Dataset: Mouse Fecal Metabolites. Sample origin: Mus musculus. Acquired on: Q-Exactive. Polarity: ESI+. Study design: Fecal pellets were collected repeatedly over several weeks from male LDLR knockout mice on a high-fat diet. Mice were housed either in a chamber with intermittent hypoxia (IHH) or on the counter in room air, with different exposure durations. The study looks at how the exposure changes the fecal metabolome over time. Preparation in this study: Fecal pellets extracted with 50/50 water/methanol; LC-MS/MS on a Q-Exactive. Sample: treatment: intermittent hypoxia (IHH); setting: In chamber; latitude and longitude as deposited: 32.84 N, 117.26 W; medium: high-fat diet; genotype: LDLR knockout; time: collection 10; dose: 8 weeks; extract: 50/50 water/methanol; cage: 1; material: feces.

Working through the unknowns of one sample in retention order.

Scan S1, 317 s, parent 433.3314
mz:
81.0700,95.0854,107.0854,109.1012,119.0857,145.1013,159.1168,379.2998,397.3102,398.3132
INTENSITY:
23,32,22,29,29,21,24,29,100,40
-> [M+H-H2O]+ of C27H46O5; a weak lead is trihydroxycholestanoic acid, CC(CCCC(C)C1CCC2C3C(O)CC4CC(O)CCC4(C)C3CC(O)C12C)C(=O)O or something close to it. Class: Steroids and steroid derivatives. (p = 0.51).
Chance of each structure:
3beta,4beta-dihydroxycholest-5-en-26-oate, CC(CCCC(C)C1CCC2C3CC=C4C(O)C(O)CCC4(C)C3CCC12C)C(=O)O as [M+H]+, p=0.05
trihydroxycholestanoic acid, CC(CCCC(C)C1CCC2C3C(O)CC4CC(O)CCC4(C)C3CC(O)C12C)C(=O)O as [M+H-H2O]+, p=0.04
CC(CCCC(C)C1CC(O)C2C3C(O)CC4CC(O)CCC4(C)C3CCC12C)C(=O)O as [M+H-H2O]+, p=0.03
CC(CCCC(C)C1C(O)CC2C3C(O)CC4CC(O)CCC4(C)C3CCC21C)C(=O)O as [M+H-H2O]+, p=0.03
none of these, p=0.85
Peak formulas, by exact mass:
m/z 81.0700 C6H9+
m/z 95.0854 C7H11+
m/z 107.0854 C8H11+
m/z 109.1012 C8H13+
m/z 119.0857 C9H11+
m/z 145.1013 C11H13+
m/z 159.1168 C12H15+
m/z 379.2998 C27H39O+ loss of 3 H2O
m/z 397.3102 C27H41O2+ loss of 2 H2O

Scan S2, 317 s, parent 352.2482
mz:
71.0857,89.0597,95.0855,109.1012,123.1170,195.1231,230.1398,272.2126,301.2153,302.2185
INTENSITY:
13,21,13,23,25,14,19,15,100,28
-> Ion formula probably C20H34NO4+. (p = 0.76).
Chance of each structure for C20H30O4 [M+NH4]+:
CC(C)(OO)C1=CC2=CCC3C(C)(C(=O)O)CCCC3(C)C2CC1, p=0.07
9,13-Epidioxy-8(14)-abieten-18-oic acid, CC(C)C12C=C3CCC4C(C)(C(=O)O)CCCC4(C)C3(CC1)OO2, p=0.06
CC(C)C1=CC23CCC4C(C)(C(=O)O)CCCC4(C)C2CC1OO3, p=0.04
none of these, p=0.83
Peak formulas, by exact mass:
m/z 71.0857 C5H11+
m/z 95.0855 C7H11+
m/z 109.1012 C8H13+
m/z 123.1170 C9H15+
m/z 230.1398 C11H20NO4+ loss of C9H14
m/z 272.2126 C19H28O+•

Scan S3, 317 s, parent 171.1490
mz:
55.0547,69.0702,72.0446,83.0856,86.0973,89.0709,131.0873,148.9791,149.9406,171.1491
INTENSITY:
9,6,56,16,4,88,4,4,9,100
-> Likely formula C9H18N2O ([M+H]+, ion C9H19N2O+). (p = 0.87).
Chance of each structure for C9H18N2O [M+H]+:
3-Cyclohexyl-1,1-dimethylurea, CN(C)C(=O)NC1CCCCC1, p=0.16
none of these, p=0.84
Peak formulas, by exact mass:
m/z 55.0547 C4H7+ loss of C5H12N2O
m/z 69.0702 C5H9+ loss of C4H10N2O
m/z 72.0446 C3H6NO+ loss of C6H13N
m/z 83.0856 C6H11+ loss of C3H8N2O
m/z 86.0973 C5H12N+ loss of C4H7NO
m/z 89.0709 C3H9N2O+ loss of C6H10
m/z 171.1491 C9H19N2O+ precursor

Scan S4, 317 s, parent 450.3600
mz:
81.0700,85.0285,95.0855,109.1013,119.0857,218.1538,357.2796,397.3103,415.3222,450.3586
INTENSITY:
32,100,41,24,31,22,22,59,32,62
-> Likely formula C27H48NO4 ([M]+, ion C27H48NO4+). Class: Fatty Acyls. (p = 0.77).
Peak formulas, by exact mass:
m/z 81.0700 C6H9+
m/z 85.0285 C4H5O2+
m/z 95.0855 C7H11+
m/z 109.1013 C8H13+
m/z 119.0857 C9H11+
m/z 218.1538 C14H20NO+
m/z 357.2796 C24H37O2+ loss of C3H11NO2
m/z 397.3103 C27H41O2+ loss of 2 H2O + NH3
m/z 415.3222 C27H43O3+ loss of H2O + NH3
m/z 450.3586 C27H48NO4+ precursor

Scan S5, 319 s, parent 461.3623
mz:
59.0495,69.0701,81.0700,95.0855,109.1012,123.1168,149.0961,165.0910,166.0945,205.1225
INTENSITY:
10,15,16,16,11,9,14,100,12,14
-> Likely formula C29H48O4 ([M+H]+, ion C29H49O4+). Class: Prenol lipids. (p = 0.73).
Chance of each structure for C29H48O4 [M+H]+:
13'-carboxy-alpha-tocopherol, Cc1c(C)c2c(c(C)c1O)CCC(C)(CCCC(C)CCCC(C)CCCC(C)C(=O)O)O2, p=0.29
none of these, p=0.71
Peak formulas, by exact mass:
m/z 59.0495 C3H7O+
m/z 69.0701 C5H9+
m/z 81.0700 C6H9+
m/z 95.0855 C7H11+
m/z 109.1012 C8H13+
m/z 123.1168 C9H15+
m/z 149.0961 C10H13O+
m/z 165.0910 C10H13O2+
m/z 205.1225 C13H17O2+

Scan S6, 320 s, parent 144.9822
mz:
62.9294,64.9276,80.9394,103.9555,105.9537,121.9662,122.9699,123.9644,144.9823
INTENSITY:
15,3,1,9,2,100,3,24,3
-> Likely inorganic or metal-containing ion. (p = 0.80)

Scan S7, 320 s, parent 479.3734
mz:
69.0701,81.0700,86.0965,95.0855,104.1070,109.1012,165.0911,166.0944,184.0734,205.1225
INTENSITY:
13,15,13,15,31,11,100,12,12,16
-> Small ions: 109.1012 C8H13+, 104.1070 C5H14NO+, 95.0855 C7H11+, 86.0965 C5H12N+, 81.0700 C6H9+, 69.0701 C5H9+. Possible markers: 104.1070 (choline).

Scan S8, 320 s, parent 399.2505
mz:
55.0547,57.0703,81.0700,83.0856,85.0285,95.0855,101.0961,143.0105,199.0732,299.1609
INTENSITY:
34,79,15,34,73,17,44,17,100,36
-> [M+H]+ of C18H39O7P, probably Tri(butoxyethyl)phosphate, CCCCOCCOP(=O)(OCCOCCCC)OCCOCCCC. (p = 0.84).
Chance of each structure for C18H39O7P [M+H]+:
Tri(butoxyethyl)phosphate, CCCCOCCOP(=O)(OCCOCCCC)OCCOCCCC, p=0.84
none of these, p=0.16
Peak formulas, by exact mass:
m/z 55.0547 C4H7+
m/z 57.0703 C4H9+ (piece *CCCC)
m/z 81.0700 C6H9+
m/z 83.0856 C6H11+
m/z 85.0285 C4H5O2+
m/z 95.0855 C7H11+
m/z 101.0961 C6H13O+ (piece *CCOCCCC)
m/z 143.0105 C2H8O5P+
m/z 199.0732 C6H16O5P+
m/z 299.1609 C12H28O6P+ (piece *OP(=O)(OCCOCCCC)OCCOCCCC)

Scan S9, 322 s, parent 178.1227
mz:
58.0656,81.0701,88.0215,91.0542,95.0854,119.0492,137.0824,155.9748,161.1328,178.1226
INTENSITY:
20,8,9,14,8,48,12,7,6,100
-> Likely formula C11H16NO ([M]+, ion C11H16NO+). (p = 0.71).
Chance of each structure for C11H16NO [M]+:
(2-formylphenyl)methyl-trimethylazanium, C[N+](C)(C)Cc1ccccc1C=O, p=0.33
trimethyl(phenacyl)azanium, C[N+](C)(C)CC(=O)c1ccccc1, p=0.18
(3-formylphenyl)methyl-trimethylazanium, C[N+](C)(C)Cc1cccc(C=O)c1, p=0.16
(4-formylphenyl)methyl-trimethylazanium, C[N+](C)(C)Cc1ccc(C=O)cc1, p=0.05
none of these, p=0.28
Peak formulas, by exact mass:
m/z 58.0656 C3H8N+ loss of C8H8O
m/z 81.0701 C6H9+ loss of C5H7NO
m/z 91.0542 C7H7+ loss of C4H9NO
m/z 95.0854 C7H11+ loss of C4H5NO
m/z 119.0492 C8H7O+ loss of C3H9N
m/z 178.1226 C11H16NO+ precursor

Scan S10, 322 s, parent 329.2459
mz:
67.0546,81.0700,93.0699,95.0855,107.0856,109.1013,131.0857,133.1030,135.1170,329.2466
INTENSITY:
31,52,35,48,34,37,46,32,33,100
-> The ion is C22H33O2+. This scan alone may not settle the call. (p = 0.93).
Peak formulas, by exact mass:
m/z 67.0546 C5H7+
m/z 81.0700 C6H9+
m/z 93.0699 C7H9+
m/z 95.0855 C7H11+
m/z 107.0856 C8H11+
m/z 109.1013 C8H13+
m/z 131.0857 C10H11+ loss of C12H22O2
m/z 135.1170 C10H15+ loss of C12H18O2
m/z 329.2466 C22H33O2+ precursor

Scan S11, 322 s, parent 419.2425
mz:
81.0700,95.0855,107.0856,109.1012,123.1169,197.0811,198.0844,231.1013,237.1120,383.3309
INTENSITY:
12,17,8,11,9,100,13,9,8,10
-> Likely formula C24H34O6 ([M+H]+, ion C24H35O6+). Class: Prenol lipids. (p = 0.83).
Chance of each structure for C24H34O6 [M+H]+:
COC1=C(OC)C(=O)C(CC=C(C)CCC=C(C)CCCC(C)C(=O)O)=C(C)C1=O (in silico), p=0.11
none of these, p=0.89
Peak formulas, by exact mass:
m/z 81.0700 C6H9+
m/z 95.0855 C7H11+
m/z 107.0856 C8H11+
m/z 109.1012 C8H13+
m/z 123.1169 C9H15+
m/z 197.0811 C10H13O4+
m/z 231.1013 C14H15O3+ loss of C10H20O3
m/z 237.1120 C13H17O4+ loss of C11H18O2

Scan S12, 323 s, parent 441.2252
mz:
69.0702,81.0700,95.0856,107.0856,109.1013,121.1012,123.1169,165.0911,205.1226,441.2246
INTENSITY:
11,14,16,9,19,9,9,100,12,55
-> Ion formula probably C24H34NaO6+. (p = 0.53).
Peak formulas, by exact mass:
m/z 69.0702 C5H9+
m/z 81.0700 C6H9+
m/z 95.0856 C7H11+
m/z 107.0856 C8H11+
m/z 109.1013 C8H13+
m/z 121.1012 C9H13+
m/z 123.1169 C9H15+
m/z 165.0911 C10H13O2+
m/z 205.1226 C13H17O2+
m/z 441.2246 C24H34NaO6+ precursor

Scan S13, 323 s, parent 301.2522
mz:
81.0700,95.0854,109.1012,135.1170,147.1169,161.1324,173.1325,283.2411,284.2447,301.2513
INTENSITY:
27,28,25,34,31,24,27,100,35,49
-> [M+H-H2O]+ of C21H34O2; a weak lead is 3alpha-hydroxy-5alpha-pregnan-20-one, CC(=O)C1CCC2C3CCC4CC(O)CCC4(C)C3CCC12C or something close to it. Class: Steroids and steroid derivatives. (p = 0.51).
Chance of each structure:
3alpha-hydroxy-5alpha-pregnan-20-one, CC(=O)C1CCC2C3CCC4CC(O)CCC4(C)C3CCC12C as [M+H-H2O]+, p=0.41
CC(=O)C1CCC2C3CCC4CCCCC4(C)C3CC(O)C12C as [M+H-H2O]+, p=0.06
CC=C1CCC2C3CC=C4CC(O)CCC4(C)C3CCC12C as [M+H]+, p=0.04
CC12CCC3C(CCC4CC(O)CCC43C)C1CCC2CC=O as [M+H-H2O]+, p=0.04
CC(=O)C1CC2C3CCC4CC(O)CCC4(C)C3CCC2(C)C1 as [M+H-H2O]+, p=0.03
none of these, p=0.42
Peak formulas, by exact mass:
m/z 81.0700 C6H9+
m/z 95.0854 C7H11+
m/z 109.1012 C8H13+ loss of C13H20O
m/z 135.1170 C10H15+ loss of C11H18O
m/z 147.1169 C11H15+ loss of C10H18O
m/z 161.1324 C12H17+ loss of C9H16O
m/z 173.1325 C13H17+ loss of C8H16O
m/z 283.2411 C21H31+ loss of H2O
m/z 301.2513 C21H33O+ precursor

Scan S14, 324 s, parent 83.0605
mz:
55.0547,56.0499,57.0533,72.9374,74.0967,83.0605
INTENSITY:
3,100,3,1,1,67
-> Likely formula C4H6N2 ([M+H]+, ion C4H7N2+). (p = 0.83).
Chance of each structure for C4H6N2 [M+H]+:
Fomepizole, Cc1cn[nH]c1, p=0.29
4-methylimidazole, Cc1cnc[nH]1, p=0.08
1-Methylimidazole, Cn1ccnc1, p=0.08
2-Methylimidazole, Cc1ncc[nH]1, p=0.04
none of these, p=0.51
Peak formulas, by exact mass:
m/z 56.0499 C3H6N+ loss of HCN
m/z 83.0605 C4H7N2+ precursor

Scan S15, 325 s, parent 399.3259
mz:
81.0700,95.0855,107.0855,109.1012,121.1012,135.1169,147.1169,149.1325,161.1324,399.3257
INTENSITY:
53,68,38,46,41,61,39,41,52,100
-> Likely formula C27H46O4 ([M+H-2H2O]+, ion C27H43O2+). Class: Steroids and steroid derivatives. (p = 0.74).
Chance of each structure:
3beta,7beta-Dihydroxy-5beta-cholestan-26-oic acid, CC(CCCC(C)C1CCC2C3C(O)CC4CC(O)CCC4(C)C3CCC12C)C(=O)O as [M+H-2H2O]+, p=0.21
3-hydroxy-5-cholestenoic acid, CC(CCCC(C)C1CCC2C3CC=C4CC(O)CCC4(C)C3CCC12C)C(=O)O as [M+H-H2O]+, p=0.20
none of these, p=0.59
Peak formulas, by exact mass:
m/z 81.0700 C6H9+
m/z 95.0855 C7H11+
m/z 107.0855 C8H11+
m/z 109.1012 C8H13+
m/z 121.1012 C9H13+
m/z 135.1169 C10H15+
m/z 147.1169 C11H15+
m/z 149.1325 C11H17+
m/z 161.1324 C12H17+
m/z 399.3257 C27H43O2+ precursor

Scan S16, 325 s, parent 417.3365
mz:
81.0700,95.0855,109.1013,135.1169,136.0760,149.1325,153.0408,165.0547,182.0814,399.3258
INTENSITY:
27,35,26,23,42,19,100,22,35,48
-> The ion is C27H45O3+. Class: Steroids and steroid derivatives. (p = 0.97).
Chance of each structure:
Calcitriol, C=C1C(=CC=C2CCCC3(C)C2CCC3C(C)CCCC(C)(C)O)CC(O)CC1O as [M+H]+, p=0.07
3-hydroxy-5-cholestenoic acid, CC(CCCC(C)C1CCC2C3CC=C4CC(O)CCC4(C)C3CCC12C)C(=O)O as [M+H]+, p=0.06
CC(CCC(O)C(C)C(=O)O)C1CCC2C3CCC4CC(O)CCC4(C)C3CCC12C as [M+H-H2O]+, p=0.03
none of these, p=0.84
Peak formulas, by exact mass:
m/z 81.0700 C6H9+
m/z 95.0855 C7H11+
m/z 109.1013 C8H13+
m/z 135.1169 C10H15+
m/z 149.1325 C11H17+
m/z 165.0547 C9H9O3+
m/z 399.3258 C27H43O2+ loss of H2O

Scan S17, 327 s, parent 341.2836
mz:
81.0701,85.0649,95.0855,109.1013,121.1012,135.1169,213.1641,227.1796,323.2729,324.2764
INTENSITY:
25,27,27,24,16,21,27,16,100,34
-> Neutral losses: H2O to 323.2729. Small ions: 135.1169 C10H15+, 121.1012 C9H13+, 109.1013 C8H13+, 95.0855 C7H11+, 81.0701 C6H9+.

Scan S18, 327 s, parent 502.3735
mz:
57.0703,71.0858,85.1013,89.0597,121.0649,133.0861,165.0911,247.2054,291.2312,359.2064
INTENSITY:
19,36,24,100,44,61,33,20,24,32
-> [M+NH4]+ of C27H48O7; a weak lead is CCCCCCCCCc1ccc(OCCOCCOCCOCCOCCOCCO)cc1 or something close to it. Class: Benzene and substituted derivatives. (p = 0.51).
Chance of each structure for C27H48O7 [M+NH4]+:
CCCCCCC(C)(C)c1ccc(OCCOCCOCCOCCOCCOCCO)cc1, p=0.21
CCCCCCCCCc1ccc(OCCOCCOCCOCCOCCOCCO)cc1, p=0.14
none of these, p=0.65
Peak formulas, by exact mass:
m/z 57.0703 C4H9+
m/z 71.0858 C5H11+
m/z 85.1013 C6H13+
m/z 121.0649 C8H9O+
m/z 165.0911 C10H13O2+
m/z 247.2054 C17H27O+
m/z 359.2064 C18H31O7+ loss of C9H21N

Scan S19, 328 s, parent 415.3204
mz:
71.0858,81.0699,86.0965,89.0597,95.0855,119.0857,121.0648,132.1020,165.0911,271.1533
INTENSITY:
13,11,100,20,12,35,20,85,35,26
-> Small ions: 119.0857 C9H11+, 95.0855 C7H11+, 89.0597 C4H9O2+, 86.0965 C5H12N+, 81.0699 C6H9+, 71.0858 C5H11+. Possible markers: 89.0597 (polyethylene glycol unit), 86.0965 (leucine or isoleucine immonium).

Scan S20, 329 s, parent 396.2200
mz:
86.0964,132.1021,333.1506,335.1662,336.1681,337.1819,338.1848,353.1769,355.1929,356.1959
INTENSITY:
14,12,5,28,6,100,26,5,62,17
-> Tentative formulas, best first: C21H34NO4S+ (score 0.74, explains 71%). If right, neutral C21H33NO4S, [M+H]+. Under C21H34NO4S+: fragment formulas: 355.1929 C19H31O4S+, 353.1769 C19H29O4S+, 337.1819 C19H29O3S+, 335.1662 C19H27O3S+, 333.1506 C19H25O3S+, 132.1021 C6H14NO2+, 86.0964 C5H12N+.

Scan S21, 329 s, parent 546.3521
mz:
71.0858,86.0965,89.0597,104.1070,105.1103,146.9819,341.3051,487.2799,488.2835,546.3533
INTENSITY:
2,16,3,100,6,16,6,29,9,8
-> Likely formula C26H54NO7P ([M+Na]+, ion C26H54NNaO7P+). Class: Glycerophospholipids. (p = 0.98).
Peak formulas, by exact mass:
m/z 86.0965 C5H12N+
m/z 104.1070 C5H14NO+
m/z 146.9819 C2H5NaO4P+
m/z 341.3051 C21H41O3+
m/z 487.2799 C23H45NaO7P+ loss of C3H9N
m/z 546.3533 C26H54NNaO7P+ precursor

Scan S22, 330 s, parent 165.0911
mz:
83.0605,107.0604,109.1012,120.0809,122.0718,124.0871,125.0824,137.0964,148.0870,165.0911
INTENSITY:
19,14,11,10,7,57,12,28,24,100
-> Neutral losses: CO to 137.0964. Small ions: 120.0809 C8H10N+, 109.1012 C8H13+, 107.0604 C6H7N2+. Possible markers: 120.0809 (phenylalanine immonium).

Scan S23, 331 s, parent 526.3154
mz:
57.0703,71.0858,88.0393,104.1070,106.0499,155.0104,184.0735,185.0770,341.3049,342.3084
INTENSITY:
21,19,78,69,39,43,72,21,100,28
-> Tentatively the lipid LPS 18:0 (C24H48NO9P, [M+H]+). (p = 0.92).
Peak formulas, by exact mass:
m/z 57.0703 C4H9+
m/z 71.0858 C5H11+
m/z 88.0393 C3H6NO2+
m/z 104.1070 C5H14NO+
m/z 106.0499 C3H8NO3+
m/z 155.0104 C3H8O5P+
m/z 184.0735 C5H15NO4P+
m/z 341.3049 C21H41O3+ loss of C3H8NO6P

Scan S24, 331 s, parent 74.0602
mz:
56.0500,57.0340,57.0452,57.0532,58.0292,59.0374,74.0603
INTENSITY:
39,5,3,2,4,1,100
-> Likely formula C3H7NO ([M+H]+, ion C3H8NO+). (p = 0.96).
Chance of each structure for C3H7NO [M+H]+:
Aminoacetone, CC(=O)CN, p=0.42
Acetone oxime, CC(C)=NO, p=0.06
N-Methylacetamide, CNC(C)=O, p=0.03
3-Aminopropanal, NCCC=O, p=0.03
none of these, p=0.46
Peak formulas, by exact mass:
m/z 56.0500 C3H6N+ loss of H2O
m/z 57.0340 C3H5O+ loss of NH3
m/z 58.0292 C2H4NO+ loss of CH4
m/z 74.0603 C3H8NO+ precursor

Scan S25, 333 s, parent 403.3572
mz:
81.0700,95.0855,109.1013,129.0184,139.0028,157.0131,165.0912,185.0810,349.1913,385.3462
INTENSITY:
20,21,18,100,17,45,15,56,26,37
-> Neutral losses: H2O to 385.3462. Small ions: 109.1013 C8H13+, 95.0855 C7H11+, 81.0700 C6H9+.

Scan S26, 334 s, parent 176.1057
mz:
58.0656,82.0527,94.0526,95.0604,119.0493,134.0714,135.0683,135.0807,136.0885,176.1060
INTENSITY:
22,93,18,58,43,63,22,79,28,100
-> Ion formula probably C11H14NO+. This scan alone may not settle the call.

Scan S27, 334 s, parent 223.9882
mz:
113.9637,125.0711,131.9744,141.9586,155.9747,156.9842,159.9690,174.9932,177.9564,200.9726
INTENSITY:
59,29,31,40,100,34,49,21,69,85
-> Likely inorganic or metal-containing ion. (p = 0.80)

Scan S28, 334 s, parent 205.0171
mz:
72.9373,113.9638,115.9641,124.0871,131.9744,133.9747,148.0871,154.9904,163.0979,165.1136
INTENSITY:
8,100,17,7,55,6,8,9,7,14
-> Reads as iron adduct ion (FeC7H9N4+). (p = 0.77)

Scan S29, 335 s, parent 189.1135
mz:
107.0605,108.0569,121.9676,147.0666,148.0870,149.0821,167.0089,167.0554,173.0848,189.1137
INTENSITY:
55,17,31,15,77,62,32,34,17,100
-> Ion formula probably C10H13N4+. This scan alone may not settle the call. (p = 0.86).
Peak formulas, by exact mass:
m/z 107.0605 C6H7N2+ loss of C4H6N2
m/z 147.0666 C7H7N4+ loss of C3H6
m/z 148.0870 C8H10N3+ loss of C2H3N
m/z 149.0821 C7H9N4+ loss of C3H4
m/z 189.1137 C10H13N4+ precursor

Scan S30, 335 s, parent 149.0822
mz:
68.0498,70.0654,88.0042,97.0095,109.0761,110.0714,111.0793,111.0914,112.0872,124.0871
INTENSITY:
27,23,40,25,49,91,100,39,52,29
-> The ion is C7H9N4+. This scan alone may not settle the call.
